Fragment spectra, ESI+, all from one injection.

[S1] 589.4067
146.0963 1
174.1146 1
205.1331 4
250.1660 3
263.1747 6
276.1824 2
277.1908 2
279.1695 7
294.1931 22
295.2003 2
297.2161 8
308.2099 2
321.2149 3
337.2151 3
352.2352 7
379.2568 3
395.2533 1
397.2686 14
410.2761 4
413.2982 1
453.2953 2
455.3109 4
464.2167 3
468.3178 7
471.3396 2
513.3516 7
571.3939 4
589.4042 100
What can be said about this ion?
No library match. Formula: undetermined. Precursor loses H2O to 571.3939. Fragments with one fitting formula: 146.0963 C10H12N+. Observed at 356 s.

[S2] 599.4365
57.0700 7 C4H9+
71.0850 16 C5H11+
73.0647 5 C4H9O+
85.1007 24 C6H13+
87.0438 9 C4H7O2+
89.0591 100 C4H9O2+
107.0699 8 C4H11O3+
117.0906 7 C6H13O2+
131.0703 4
133.0854 65
141.1638 4
177.1119 10 C8H17O4+
257.1935 4
Annotation?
Tentatively CCCCCCCCCCOCCOCCOCCOCCOCCOCCOCCOCCOCCOCCO or a related isomer (C30H62O11, [M+H]+). Estimated probability 0.59. Observed at 565 s.
Ranked candidates for C30H62O11 [M+H]+: 0.59 CCCCCCCCCCOCCOCCOCCOCCOCCOCCOCCOCCOCCOCCO; 0.03 CCCCCCC(CCC)OCCOCCOCCOCCOCCOCCOCCOCCOCCOCCO; 0.38 none of these

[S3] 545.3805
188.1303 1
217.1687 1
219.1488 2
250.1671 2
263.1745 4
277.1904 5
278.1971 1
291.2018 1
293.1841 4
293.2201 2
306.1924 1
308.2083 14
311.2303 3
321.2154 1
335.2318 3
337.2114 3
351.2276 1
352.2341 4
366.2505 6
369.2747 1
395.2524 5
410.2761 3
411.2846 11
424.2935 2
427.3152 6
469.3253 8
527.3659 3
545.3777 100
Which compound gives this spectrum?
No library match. Formula: undetermined. Observed at 337 s.

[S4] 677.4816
297.2780 1 C19H37O2+
309.2782 1 C20H37O2+
677.4778 100 C34H70NaO11+ (precursor)
What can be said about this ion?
Tentatively CCCCCCCCCCCCCCOCCOCCOCCOCCOCCOCCOCCOCCOCCOCCO or a related isomer (C34H70O11, [M+Na]+). Another ion of the same compound would help confirm this. Estimated probability 0.55. Observed at 712 s.

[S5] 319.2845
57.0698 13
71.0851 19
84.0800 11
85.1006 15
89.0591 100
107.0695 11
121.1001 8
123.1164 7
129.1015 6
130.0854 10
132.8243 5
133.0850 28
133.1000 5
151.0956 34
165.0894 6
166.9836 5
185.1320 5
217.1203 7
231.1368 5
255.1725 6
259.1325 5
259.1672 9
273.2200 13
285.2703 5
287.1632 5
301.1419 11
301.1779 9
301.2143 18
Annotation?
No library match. Formula: undetermined. Fragments with one fitting formula: 107.0695 C4H11O3+, 89.0591 C4H9O2+, 85.1006 C6H13+, 84.0800 C5H10N+, 71.0851 C5H11+, 57.0698 C4H9+. Commonly read as 89.0591 (polyethylene glycol unit), though other structures fit. Observed at 854 s.

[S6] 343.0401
133.1007 8
139.9892 100 C6H3ClNO+
140.9927 15
161.0957 4
175.1113 3
207.1373 17
269.1891 7
297.2205 7
307.0623 37 C18H12ClN2O+ loss of HCl
308.0656 16
325.2153 6
343.0396 16 C18H13Cl2N2O+ (precursor)
What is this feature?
[M+H]+ of C18H12Cl2N2O, probably Boscalid, O=C(Nc1ccccc1-c1ccc(Cl)cc1)c1cccnc1Cl. Estimated probability 0.88. Observed at 511 s.
Ranked candidates for C18H12Cl2N2O [M+H]+: 0.88 Boscalid, O=C(Nc1ccccc1-c1ccc(Cl)cc1)c1cccnc1Cl; 0.12 none of these

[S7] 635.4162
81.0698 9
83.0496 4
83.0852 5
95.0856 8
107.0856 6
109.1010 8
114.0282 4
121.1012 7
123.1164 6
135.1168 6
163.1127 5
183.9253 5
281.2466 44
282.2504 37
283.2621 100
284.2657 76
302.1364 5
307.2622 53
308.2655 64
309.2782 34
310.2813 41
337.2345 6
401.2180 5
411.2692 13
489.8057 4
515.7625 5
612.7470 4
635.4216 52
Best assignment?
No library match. Formula: undetermined. Fragments with one fitting formula: 135.1168 C10H15+, 123.1164 C9H15+, 109.1010 C8H13+, 107.0856 C8H11+, 95.0856 C7H11+, 83.0852 C6H11+, 81.0698 C6H9+. Observed at 665 s.

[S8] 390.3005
125.0957 11 C8H13O+
145.1008 8 C11H13+
147.1163 6 C11H15+
149.1319 6 C11H17+
159.1161 4 C12H15+
161.1321 4 C12H17+
163.1476 5 C12H19+
199.1477 5 C15H19+
201.1635 5 C15H21+
215.1789 13 C16H23+
216.1823 4
227.1425 15
228.1463 4
241.1584 6
245.1531 30 C16H21O2+
246.1565 10
259.1685 4 C17H23O2+
309.2569 71 C23H33+ loss of CH7NO3
310.2604 45
319.2409 9 C24H31+ loss of H9NO3
320.2449 6
337.2519 55 C24H33O+ loss of 2 H2O + NH3
338.2553 34
355.2623 100 C24H35O2+ loss of H2O + NH3
356.2657 64
372.2894 26 C24H38NO2+ loss of H2O
373.2935 17
390.3004 43 C24H40NO3+ (precursor)
What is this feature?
Ion C24H40NO3+, likely [M+H]+ of C24H39NO3; structure open. Estimated probability 0.75. Observed at 430 s.

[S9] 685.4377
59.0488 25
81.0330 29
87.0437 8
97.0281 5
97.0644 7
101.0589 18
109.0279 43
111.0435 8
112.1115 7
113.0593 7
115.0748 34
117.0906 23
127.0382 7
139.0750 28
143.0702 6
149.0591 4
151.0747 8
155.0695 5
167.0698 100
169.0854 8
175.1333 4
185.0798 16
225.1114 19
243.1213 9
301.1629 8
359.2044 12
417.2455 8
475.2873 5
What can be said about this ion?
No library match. Candidate ion formulas, none certain: C33H65O14+ (score 0.76, explains 93%). If right, neutral C33H64O14, [M+H]+. Under C33H65O14+: main product ions: 359.2044 C18H31O7+, 301.1629 C15H25O6+, 243.1213 C12H19O5+, 225.1114 C12H17O4+, 185.0798 C9H13O4+, 169.0854 C9H13O3+, 167.0698 C9H11O3+, 155.0695 C8H11O3+, 151.0747 C9H11O2+, 149.0591 C9H9O2+, 143.0702 C7H11O3+, 139.0750 C8H11O2+, 127.0382 C6H7O3+, 117.0906 C6H13O2+, 115.0748 C6H11O2+, 113.0593 C6H9O2+, 111.0435 C6H7O2+, 109.0279 C6H5O2+, 101.0589 C5H9O2+, 97.0644 C6H9O+, 97.0281 C5H5O2+, 87.0437 C4H7O2+, 81.0330 C5H5O+, 59.0488 C3H7O+. Observed at 494 s.

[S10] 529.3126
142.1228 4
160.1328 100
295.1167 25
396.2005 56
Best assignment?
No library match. Candidate ion formulas, none certain: C26H45N2O9+ (score 0.42, explains 92%). Fragments with one fitting formula: 160.1328 C8H18NO2+. Observed at 336 s.

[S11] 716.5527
57.0697 10 C4H9+
63.9360 5
71.0850 18 C5H11+
76.9286 5
85.1006 24 C6H13+
87.0433 6 C4H7O2+
89.0592 100 C4H9O2+
95.8569 5
97.1011 6 C7H13+
107.0693 10 C4H11O3+
117.0904 17 C6H13O2+
119.0494 6 C8H7O+
126.8559 5
133.0854 84
177.1112 23 C8H17O4+
179.0006 5
216.2645 5
239.1459 5
262.0128 6
264.2371 5
278.9271 5
399.2644 6
596.2824 6
634.4746 9
678.4537 6
Identity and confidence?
Tentatively CCCCCCCCCCCCCCOCCOCCOCCOCCOCCOCCOCCOCCOCCOCCOCCO or a related isomer (C36H74O12, [M+NH4]+). Estimated probability 0.53. Observed at 722 s.
Ranked candidates for C36H74O12 [M+NH4]+: 0.33 CCCCCCCCCCCCCCOCCOCCOCCOCCOCCOCCOCCOCCOCCOCCOCCO; 0.67 none of these

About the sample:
Source given for the study: environmental samples
Acquired on: LTQ Orbitrap Elite
Material: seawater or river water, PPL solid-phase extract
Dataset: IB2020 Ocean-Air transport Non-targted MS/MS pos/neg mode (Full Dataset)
